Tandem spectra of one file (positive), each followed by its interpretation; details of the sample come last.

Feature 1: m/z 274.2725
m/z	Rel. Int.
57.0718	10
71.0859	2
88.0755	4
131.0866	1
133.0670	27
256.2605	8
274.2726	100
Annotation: Ion C16H36NO2+, likely [M+NH4]+ of C16H32O2; structure open. tR 1.3 min.

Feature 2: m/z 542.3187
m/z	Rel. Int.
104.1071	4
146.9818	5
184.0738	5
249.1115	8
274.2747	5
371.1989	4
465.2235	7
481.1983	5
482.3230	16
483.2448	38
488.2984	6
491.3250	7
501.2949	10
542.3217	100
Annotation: Tentative composition C26H50NNaO7P+. Likely class: Glycerophospholipids. tR 1.3 min.
Peaks:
542.3217 = precursor
483.2448 = C23H41NaO7P+ loss of C3H9N
482.3230 = C23H49NO7P+ loss of C3HNa
371.1989 = C19H32O5P+
274.2747 = C16H36NO2+
249.1115 = C14H17O4+
146.9818 = C2H5NaO4P+
104.1071 = C5H14NO+

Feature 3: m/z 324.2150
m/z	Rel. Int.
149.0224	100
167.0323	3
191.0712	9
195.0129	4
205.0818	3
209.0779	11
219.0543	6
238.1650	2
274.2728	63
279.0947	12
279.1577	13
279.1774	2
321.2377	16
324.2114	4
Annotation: Tentative composition C18H30NO4+. This scan alone may not settle the call. tR 1.1 min.
Peaks:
279.1577 = C16H23O4+ loss of C2H7N
149.0224 = C8H5O3+

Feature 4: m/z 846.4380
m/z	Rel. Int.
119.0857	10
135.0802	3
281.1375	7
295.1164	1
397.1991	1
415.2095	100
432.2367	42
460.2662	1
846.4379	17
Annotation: Tentative composition C48H64NO12+. This ion alone may not settle the call. tR 0.8 min.
Peaks:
846.4379 = precursor
432.2367 = C24H34NO6+
415.2095 = C24H31O6+
281.1375 = C15H21O5+
119.0857 = C9H11+

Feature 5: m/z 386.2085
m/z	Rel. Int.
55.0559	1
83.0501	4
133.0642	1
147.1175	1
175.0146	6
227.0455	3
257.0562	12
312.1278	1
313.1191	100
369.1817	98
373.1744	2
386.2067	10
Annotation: Tentative composition C19H33NO5P+. tR 0.8 min.
Peaks:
386.2067 = precursor
369.1817 = C19H30O5P+ loss of NH3
313.1191 = C15H22O5P+ loss of C4H11N
257.0562 = C11H14O5P+
175.0146 = C6H8O4P+

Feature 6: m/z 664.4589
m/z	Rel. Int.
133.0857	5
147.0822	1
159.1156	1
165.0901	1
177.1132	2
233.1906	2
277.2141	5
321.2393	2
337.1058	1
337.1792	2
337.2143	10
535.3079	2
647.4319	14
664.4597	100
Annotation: Tentative composition C34H66NO11+. tR 1.1 min.
Structure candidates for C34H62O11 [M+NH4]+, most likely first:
CCCCCCCCc1ccc(OCCOCCOCCOCCOCCOCCOCCOCCOCCOCCO)cc1 37%
other 63%
Peaks:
664.4597 = precursor
647.4319 = C34H63O11+ loss of NH3
535.3079 = C26H47O11+
337.2143 = C23H29O2+
337.1792 = C22H25O3+
233.1906 = C16H25O+
165.0901 = C10H13O2+
159.1156 = C12H15+
133.0857 = C6H13O3+

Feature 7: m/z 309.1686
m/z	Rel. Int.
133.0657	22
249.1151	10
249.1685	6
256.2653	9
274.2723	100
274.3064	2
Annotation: Tentative composition C17H25O5+. This scan alone may not settle the call. Some main peaks are unassigned, so the spectrum may be mixed. tR 1.3 min.

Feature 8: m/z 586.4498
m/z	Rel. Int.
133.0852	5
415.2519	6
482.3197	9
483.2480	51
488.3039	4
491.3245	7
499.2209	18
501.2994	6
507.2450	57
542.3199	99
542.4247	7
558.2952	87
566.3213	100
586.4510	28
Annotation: Tentative composition C29H64NO10+. This scan alone may not settle the call. Some main peaks are unassigned, so the spectrum may be mixed. tR 1.3 min.

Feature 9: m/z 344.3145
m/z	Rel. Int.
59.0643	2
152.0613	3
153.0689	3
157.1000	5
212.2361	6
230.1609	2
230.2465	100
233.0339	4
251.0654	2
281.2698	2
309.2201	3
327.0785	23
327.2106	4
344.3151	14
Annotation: Tentative composition C20H42NO3+. tR 1.1 min.
Peaks:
344.3151 = precursor
230.2465 = C14H32NO+
212.2361 = C14H30N+

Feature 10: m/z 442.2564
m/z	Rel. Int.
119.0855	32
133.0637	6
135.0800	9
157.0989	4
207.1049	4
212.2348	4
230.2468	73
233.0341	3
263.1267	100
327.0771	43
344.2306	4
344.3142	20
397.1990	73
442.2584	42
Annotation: Precursor loses C2H7N to 397.1990. Fragments with one fitting formula: 135.0800 C9H11O+, 119.0855 C9H11+. tR 1.1 min.

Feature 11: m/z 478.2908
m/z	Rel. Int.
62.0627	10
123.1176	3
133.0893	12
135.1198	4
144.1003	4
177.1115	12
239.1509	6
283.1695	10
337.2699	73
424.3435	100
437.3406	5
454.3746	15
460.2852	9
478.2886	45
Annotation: Tentative composition C23H45NO7P+. tR 1.3 min.

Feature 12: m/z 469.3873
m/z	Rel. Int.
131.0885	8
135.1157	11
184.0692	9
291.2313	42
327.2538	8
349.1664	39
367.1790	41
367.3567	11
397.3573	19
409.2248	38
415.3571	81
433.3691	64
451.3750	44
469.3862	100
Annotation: Tentative composition C28H53O5+. This scan alone may not settle the call. tR 1.4 min.

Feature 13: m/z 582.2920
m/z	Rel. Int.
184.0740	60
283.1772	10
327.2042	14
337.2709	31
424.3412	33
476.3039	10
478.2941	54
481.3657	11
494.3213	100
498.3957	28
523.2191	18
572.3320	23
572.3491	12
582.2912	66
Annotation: Ion C28H50KNO7P+, likely [M+K]+ of C28H50NO7P; structure open. Likely class: Glycerophospholipids. This ion alone may not settle the call. tR 1.4 min.
Peaks:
582.2912 = precursor
523.2191 = C25H41KO7P+ loss of C3H9N
424.3412 = C25H46NO4+
184.0740 = C7H15KNO2+

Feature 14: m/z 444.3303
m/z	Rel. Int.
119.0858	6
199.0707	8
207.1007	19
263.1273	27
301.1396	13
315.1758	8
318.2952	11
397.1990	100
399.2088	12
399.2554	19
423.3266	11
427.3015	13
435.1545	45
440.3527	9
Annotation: Tentative composition C24H46NO6+. This scan alone may not settle the call. Some main peaks are unassigned, so the spectrum may be mixed. tR 1.2 min.

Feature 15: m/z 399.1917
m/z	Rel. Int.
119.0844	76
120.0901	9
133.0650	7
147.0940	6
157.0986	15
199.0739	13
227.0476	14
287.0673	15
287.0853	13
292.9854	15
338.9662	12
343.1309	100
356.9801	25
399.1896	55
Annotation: Precursor loses C4H8 to 343.1309. tR 0.9 min.

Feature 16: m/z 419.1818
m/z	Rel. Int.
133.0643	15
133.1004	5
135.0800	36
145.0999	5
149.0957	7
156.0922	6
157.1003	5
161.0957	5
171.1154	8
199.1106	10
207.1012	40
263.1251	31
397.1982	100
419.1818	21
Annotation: Tentative composition C24H28NaO5+. tR 1.2 min.
Structure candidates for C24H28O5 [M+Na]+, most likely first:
C#CCOCC(O)COc1ccc(C(C)(C)c2ccc(OCC3CO3)cc2)cc1 8%
CC12CCC(=O)C=C1CC(C(=O)C=O)C1C2=CCC2(C)C1CCC21CCC(=O)O1 8%
other 84%
Peaks:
419.1818 = precursor
263.1251 = C13H20NaO4+
207.1012 = C12H15O3+
199.1106 = C14H15O+
171.1154 = C13H15+
161.0957 = C11H13O+
157.1003 = C12H13+
149.0957 = C10H13O+
145.0999 = C11H13+
135.0800 = C9H11O+
133.1004 = C10H13+
133.0643 = C9H9O+

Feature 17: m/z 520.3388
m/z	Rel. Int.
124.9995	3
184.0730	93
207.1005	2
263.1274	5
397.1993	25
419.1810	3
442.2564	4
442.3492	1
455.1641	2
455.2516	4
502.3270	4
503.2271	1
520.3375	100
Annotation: Tentative composition C26H51NO7P+. tR 1.2 min.
Peaks:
520.3375 = precursor
502.3270 = C26H49NO6P+ loss of H2O
263.1274 = C15H19O4+
184.0730 = C5H15NO4P+

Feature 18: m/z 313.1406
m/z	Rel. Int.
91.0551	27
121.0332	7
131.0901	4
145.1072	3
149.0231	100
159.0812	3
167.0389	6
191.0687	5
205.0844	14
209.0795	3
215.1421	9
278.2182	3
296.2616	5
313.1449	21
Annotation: Tentatively Benzyl butyl phthalate, CCCCOC(=O)c1ccccc1C(=O)OCc1ccccc1 or a related isomer (C19H20O4, [M+H]+). This scan alone may not settle the call. tR 1.1 min.
Structure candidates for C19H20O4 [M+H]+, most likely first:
Benzyl butyl phthalate, CCCCOC(=O)c1ccccc1C(=O)OCc1ccccc1 42%
other 58%
Peaks:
313.1449 = precursor
215.1421 = C15H19O+ loss of C4H2O3
149.0231 = C8H5O3+

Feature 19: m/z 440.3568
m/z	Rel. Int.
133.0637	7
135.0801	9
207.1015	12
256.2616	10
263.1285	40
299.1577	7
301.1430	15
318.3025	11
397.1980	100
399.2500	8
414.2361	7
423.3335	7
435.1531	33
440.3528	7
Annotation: Tentative composition C22H50NO7+. This scan alone may not settle the call. Some main peaks are unassigned, so the spectrum may be mixed. tR 1.2 min.

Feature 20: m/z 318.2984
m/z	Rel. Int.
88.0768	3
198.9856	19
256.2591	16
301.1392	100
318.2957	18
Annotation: Tentative composition C18H40NO3+. This scan alone may not settle the call. Some main peaks are unassigned, so the spectrum may be mixed. tR 1.2 min.

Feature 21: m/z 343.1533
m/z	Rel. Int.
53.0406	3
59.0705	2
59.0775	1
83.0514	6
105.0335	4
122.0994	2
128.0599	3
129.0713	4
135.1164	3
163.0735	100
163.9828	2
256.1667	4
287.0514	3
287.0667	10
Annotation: Tentative composition C20H23O5+. This scan alone may not settle the call. Some main peaks are unassigned, so the spectrum may be mixed. tR 1.0 min.

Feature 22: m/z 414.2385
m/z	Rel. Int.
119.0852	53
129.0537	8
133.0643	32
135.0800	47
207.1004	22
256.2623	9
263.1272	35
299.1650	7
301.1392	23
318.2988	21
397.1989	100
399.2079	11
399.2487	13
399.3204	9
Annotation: Fragments with one fitting formula: 135.0800 C9H11O+, 119.0852 C9H11+. Candidate ion formulas, none certain: C21H37NO5P+ 0.08. tR 1.2 min.

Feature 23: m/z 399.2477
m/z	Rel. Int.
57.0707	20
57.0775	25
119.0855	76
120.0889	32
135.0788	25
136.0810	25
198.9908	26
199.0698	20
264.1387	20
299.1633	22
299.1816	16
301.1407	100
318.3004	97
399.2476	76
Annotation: Composition C18H40O7P+; not identified further. This scan alone may not settle the call. tR 1.2 min.

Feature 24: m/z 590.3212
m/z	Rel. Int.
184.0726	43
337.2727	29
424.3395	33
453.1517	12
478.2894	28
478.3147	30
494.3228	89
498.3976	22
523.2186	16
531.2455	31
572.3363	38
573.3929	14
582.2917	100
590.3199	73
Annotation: Tentative composition C30H50NNaO7P+. This scan alone may not settle the call. tR 1.4 min.

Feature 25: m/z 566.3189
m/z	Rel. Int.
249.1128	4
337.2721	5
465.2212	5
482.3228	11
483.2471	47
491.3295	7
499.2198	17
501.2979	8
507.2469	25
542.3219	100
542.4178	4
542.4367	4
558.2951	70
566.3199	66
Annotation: Ion C28H50NNaO7P+, likely [M+Na]+ of C28H50NO7P; structure open. Likely class: Glycerophospholipids. tR 1.3 min.
Peaks:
566.3199 = precursor
507.2469 = C25H41NaO7P+ loss of C3H9N
501.2979 = C26H46O7P+ loss of C2H4NNa
249.1128 = C14H17O4+

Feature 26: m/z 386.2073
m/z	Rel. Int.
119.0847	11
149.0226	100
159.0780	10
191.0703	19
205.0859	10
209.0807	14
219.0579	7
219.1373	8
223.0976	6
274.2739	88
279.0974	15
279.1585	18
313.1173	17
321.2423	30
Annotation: Tentative composition C21H28N3O4+. tR 1.1 min.
Peaks:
313.1173 = C17H17N2O4+ loss of C4H11N
279.1585 = C16H23O4+
219.1373 = C14H19O2+
209.0807 = C11H13O4+
205.0859 = C12H13O3+
191.0703 = C11H11O3+
159.0780 = C9H9N3+•
149.0226 = C8H5O3+
119.0847 = C9H11+

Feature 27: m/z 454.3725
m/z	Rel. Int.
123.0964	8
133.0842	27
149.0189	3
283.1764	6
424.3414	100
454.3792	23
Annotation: No annotation. tR 1.3 min.

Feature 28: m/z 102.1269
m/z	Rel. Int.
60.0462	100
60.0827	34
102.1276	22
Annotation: Tentative composition C6H16N+. Some main peaks are unassigned, so the spectrum may be mixed. tR 1.2 min.

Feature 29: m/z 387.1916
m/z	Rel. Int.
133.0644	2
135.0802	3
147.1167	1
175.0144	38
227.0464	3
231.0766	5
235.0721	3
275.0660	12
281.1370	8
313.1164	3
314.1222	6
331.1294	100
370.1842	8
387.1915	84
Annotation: Precursor loses C4H8 to 331.1294. Candidate ion formulas, none certain: C19H32O6P+ 0.16. tR 0.7 min.

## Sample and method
Organism: Homo sapiens
This injection: material: plasma
Title: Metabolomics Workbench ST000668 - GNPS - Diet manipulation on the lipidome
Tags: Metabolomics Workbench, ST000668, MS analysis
